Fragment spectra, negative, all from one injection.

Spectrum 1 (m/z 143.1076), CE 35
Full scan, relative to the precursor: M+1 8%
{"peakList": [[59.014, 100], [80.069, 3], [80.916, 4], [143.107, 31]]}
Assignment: C8H15O2-; most likely C8H16O2 as [M-H]-. No structure assigned. Confidence 0.75. Elutes at 12.9 min.
Chance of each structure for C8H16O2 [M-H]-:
0.25 Hexyl acetate, CCCCCCOC(C)=O
0.75 none of these
Fragment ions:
m/z 59.014 C2H3O2- (C6H12 lost)
m/z 143.107 precursor

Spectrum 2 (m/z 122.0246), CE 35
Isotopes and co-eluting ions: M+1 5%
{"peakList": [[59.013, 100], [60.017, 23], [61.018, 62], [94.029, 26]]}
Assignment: C6H4NO2-; most likely C6H5NO2 as [M-H]-. No structure assigned. Elutes at 12.8 min.

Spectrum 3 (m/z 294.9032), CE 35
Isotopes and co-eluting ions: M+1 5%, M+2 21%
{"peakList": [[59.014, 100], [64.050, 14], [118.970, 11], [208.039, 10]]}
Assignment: Likely salt cluster ion: C4H6O8ClK2-. A better scan would help confirm this. Confidence 0.93. Elutes at 12.9 min.

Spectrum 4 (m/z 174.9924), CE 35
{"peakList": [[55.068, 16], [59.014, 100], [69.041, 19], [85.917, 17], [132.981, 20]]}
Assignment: Losses from the precursor: C2H2O to 132.981. No confident formula. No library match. Elutes at 12.9 min.

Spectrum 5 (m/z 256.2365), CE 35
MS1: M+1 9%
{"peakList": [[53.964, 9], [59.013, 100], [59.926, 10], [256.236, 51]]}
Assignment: Ion formula C16H31O2-; adduct and structure open. What was isolated is the M+1 isotope of that ion. Confidence 0.98. Elutes at 12.9 min.

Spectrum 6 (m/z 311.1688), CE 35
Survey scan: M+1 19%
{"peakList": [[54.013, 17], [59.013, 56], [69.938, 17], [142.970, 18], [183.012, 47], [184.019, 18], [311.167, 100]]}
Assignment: Tentative composition C17H27O3S-. The call may need more than this one scan. Confidence 0.81. Elutes at 12.9 min.
Chance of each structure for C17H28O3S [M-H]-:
0.08 4-undecan-2-ylbenzenesulfonic acid, CCCCCCCCCC(C)c1ccc(S(=O)(=O)O)cc1
0.07 4-undecan-3-ylbenzenesulfonic acid, CCCCCCCCC(CC)c1ccc(S(=O)(=O)O)cc1
0.04 C11-LAS, CCCCCCC(CCCC)c1ccc(S(=O)(=O)O)cc1
0.03 4-undecan-6-ylbenzenesulfonic acid, CCCCCC(CCCCC)c1ccc(S(=O)(=O)O)cc1
0.78 none of these
Fragment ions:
m/z 59.013 C2H3O2-
m/z 183.012 C8H7O3S- (C9H20 lost)
m/z 184.019 C8H8O3S-•
m/z 311.167 precursor

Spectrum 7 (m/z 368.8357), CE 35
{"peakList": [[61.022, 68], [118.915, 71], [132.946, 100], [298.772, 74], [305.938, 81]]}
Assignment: Reads as inorganic or metal-containing ion. Confidence 0.65. Elutes at 12.9 min.

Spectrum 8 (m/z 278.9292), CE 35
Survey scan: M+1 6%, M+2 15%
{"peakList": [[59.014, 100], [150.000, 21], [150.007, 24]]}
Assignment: Likely salt cluster ion: C4H6O8ClNaK-. A better scan would help confirm this. Confidence 0.94. Elutes at 12.8 min.

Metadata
Organism: Vibrio cholerae
Instrument: Thermo Fusion Orbitrap
Material: bacterial cells
Strain: N16961 background
Method: hilic neg
Sample: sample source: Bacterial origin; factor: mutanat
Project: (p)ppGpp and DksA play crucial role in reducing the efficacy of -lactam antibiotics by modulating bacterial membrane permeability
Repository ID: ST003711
